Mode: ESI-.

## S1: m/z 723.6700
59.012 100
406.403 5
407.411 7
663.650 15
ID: Composition C45H88NO5-; not identified further. What was isolated is the M+1 isotope of that ion. The spectrum may be mixed. Observed at 219 s. Energy setting: 32.5.

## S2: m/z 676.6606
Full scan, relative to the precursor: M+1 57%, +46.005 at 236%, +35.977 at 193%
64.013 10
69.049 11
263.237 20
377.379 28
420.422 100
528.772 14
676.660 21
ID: Best ion formula, uncertain: C44H86NO3-. Observed at 221 s. Energy setting: 32.5.

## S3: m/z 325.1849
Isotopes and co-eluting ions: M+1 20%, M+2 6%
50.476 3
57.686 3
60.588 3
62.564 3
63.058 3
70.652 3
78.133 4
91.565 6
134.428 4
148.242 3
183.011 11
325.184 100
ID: Composition C18H29O3S-; not identified further. This scan alone may not settle the call. Observed at 286 s. Energy setting: 32.5.

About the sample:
Species: Homo sapiens
Mass spectrometer: Thermo Q Exactive Orbitrap
Preparation in this study: 10 uL whole blood extracted with 90 uL cold methanol, vortexed, centrifuged. Reversed-phase C18 (Kinetex), Q Exactive Orbitrap, positive and negative modes, full MS 125-1500 m/z, top 10 data-dependent MS2.
Extract: methanol
Method: reversed-phase C18, negative mode
Clinical group: healthy control
Material: whole blood
This injection: sample source: Whole blood
Dataset: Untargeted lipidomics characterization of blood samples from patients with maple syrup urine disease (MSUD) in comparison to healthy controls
